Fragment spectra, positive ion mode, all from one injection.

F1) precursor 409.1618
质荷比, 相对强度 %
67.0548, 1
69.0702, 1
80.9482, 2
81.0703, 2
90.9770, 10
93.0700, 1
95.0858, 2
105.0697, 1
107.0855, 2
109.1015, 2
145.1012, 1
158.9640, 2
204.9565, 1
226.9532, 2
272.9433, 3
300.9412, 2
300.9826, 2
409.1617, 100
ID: By mass alone: 145.1012 C11H13+, 109.1015 C8H13+, 107.0855 C8H11+, 105.0697 C8H9+, 95.0858 C7H11+, 93.0700 C7H9+, 81.0703 C6H9+, 69.0702 C5H9+, 67.0548 C5H7+. No confident formula. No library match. It comes off at 8.8 min. Collision energy 40.

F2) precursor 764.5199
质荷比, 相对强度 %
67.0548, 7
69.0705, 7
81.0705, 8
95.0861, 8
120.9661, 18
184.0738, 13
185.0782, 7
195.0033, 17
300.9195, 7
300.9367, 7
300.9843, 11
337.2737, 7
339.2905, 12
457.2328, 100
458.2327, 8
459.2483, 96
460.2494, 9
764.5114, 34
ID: Ion formula probably C41H76NNaO8P+. This spectrum alone may not be enough to confirm it. (p = 0.79). It comes off at 8.9 min. Collision energy 40.
Peak formulas, by exact mass: 67.0548: C5H7+; 69.0705: C5H9+; 81.0705: C6H9+; 95.0861: C7H11+; 185.0782: C7H14NaO4+; 195.0033: C3H9NaO6P+; 339.2905: C21H39O3+; 457.2328: C21H39NaO7P+; 458.2327: C22H37NO7P+; 459.2483: C21H41NaO7P+

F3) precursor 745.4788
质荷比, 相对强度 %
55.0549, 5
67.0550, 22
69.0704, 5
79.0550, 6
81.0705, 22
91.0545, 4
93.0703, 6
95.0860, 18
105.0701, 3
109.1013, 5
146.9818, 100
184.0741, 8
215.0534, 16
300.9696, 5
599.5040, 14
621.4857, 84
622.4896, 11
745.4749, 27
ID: By mass alone: 109.1013 C8H13+, 95.0860 C7H11+, 93.0703 C7H9+, 81.0705 C6H9+, 79.0550 C6H7+, 69.0704 C5H9+, 67.0550 C5H7+, 55.0549 C4H7+. Ranked ion formulas (unconfirmed): C41H71NaO8P+, score 0.10. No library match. It comes off at 8.8 min. Collision energy 40.

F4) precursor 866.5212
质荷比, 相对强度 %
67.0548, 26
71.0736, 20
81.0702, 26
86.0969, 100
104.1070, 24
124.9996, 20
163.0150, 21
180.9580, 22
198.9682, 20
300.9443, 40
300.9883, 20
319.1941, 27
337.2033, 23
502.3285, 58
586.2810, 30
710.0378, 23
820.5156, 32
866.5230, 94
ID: Mass differences fit CH2O2 to 820.5156. By mass alone: 104.1070 C5H14NO+, 86.0969 C5H12N+, 81.0702 C6H9+, 67.0548 C5H7+. No confident formula. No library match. It comes off at 8.8 min. Collision energy 40.

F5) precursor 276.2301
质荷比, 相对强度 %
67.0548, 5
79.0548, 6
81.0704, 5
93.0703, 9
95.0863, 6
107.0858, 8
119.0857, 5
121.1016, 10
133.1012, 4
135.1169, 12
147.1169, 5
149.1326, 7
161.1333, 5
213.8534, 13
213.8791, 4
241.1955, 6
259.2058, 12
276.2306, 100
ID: The ion is C16H31NNaO+. This ion alone may not settle the call. (p = 0.97). It comes off at 8.9 min. Collision energy 40.
Peak formulas, by exact mass: 67.0548: C5H7+; 79.0548: C6H7+; 81.0704: C6H9+; 93.0703: C7H9+; 95.0863: C7H11+; 107.0858: C8H11+; 119.0857: C9H11+; 121.1016: C9H13+; 133.1012: C10H13+; 135.1169: C10H15+; 147.1169: C11H15+; 149.1326: C11H17+; 276.2306: precursor

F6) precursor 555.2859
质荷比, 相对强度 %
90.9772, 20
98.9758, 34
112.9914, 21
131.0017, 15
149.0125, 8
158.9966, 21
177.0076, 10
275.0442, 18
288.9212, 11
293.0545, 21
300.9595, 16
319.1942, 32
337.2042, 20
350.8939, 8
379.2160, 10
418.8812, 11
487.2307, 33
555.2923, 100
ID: No confident formula. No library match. It comes off at 8.8 min. Collision energy 40.

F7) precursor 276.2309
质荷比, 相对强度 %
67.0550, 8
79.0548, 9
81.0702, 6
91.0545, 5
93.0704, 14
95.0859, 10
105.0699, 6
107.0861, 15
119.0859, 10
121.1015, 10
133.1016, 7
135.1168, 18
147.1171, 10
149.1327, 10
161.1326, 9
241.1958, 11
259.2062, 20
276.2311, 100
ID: Mass differences fit NH3 to 259.2062. Ranked ion formulas (unconfirmed): C18H30NO+, score 0.69. If right, neutral C18H29NO, [M+H]+. If C18H30NO+: fragment formulas: 259.2062 C18H27O+, 241.1958 C18H25+, 161.1326 C12H17+, 149.1327 C11H17+, 147.1171 C11H15+, 135.1168 C10H15+, 133.1016 C10H13+, 121.1015 C9H13+, 119.0859 C9H11+, 107.0861 C8H11+, 105.0699 C8H9+, 95.0859 C7H11+, 93.0704 C7H9+, 91.0545 C7H7+, 81.0702 C6H9+, 79.0548 C6H7+, 67.0550 C5H7+. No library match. It comes off at 8.8 min. Collision energy 40.

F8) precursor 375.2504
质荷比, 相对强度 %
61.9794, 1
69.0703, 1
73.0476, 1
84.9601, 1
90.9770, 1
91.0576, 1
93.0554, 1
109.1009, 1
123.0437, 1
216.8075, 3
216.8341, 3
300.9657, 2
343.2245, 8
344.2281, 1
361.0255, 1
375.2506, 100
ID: Ion formula probably C21H36NaO4+. It comes off at 8.9 min. Collision energy 40.

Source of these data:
Species: Triticum aestivum
Mass spectrometer: Thermo Q Exactive HF-X Orbitrap
Sample metadata: strain: Zhengmai 7698; extract: 80% methanol; material: grain; method: positive polarity, C18; sample source: wheat grains; chromatography: Reversed phase; Thermo Hypersil GOLD C18 (100 x 2.1mm, 1.9um)
Project: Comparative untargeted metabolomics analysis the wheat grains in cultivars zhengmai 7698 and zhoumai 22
